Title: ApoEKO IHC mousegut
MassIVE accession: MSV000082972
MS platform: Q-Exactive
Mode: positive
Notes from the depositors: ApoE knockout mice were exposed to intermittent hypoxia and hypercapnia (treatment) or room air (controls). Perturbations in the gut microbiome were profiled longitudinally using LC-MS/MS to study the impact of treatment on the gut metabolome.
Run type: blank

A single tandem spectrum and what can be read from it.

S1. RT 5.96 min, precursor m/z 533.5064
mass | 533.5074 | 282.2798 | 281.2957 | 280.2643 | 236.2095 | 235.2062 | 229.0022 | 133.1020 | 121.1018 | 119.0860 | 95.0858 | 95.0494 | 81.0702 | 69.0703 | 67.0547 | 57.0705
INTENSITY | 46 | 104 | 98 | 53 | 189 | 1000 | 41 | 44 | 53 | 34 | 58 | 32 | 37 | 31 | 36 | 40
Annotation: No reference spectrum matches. Tentative formulas, best first: C34H65N2O2+ 0.18.
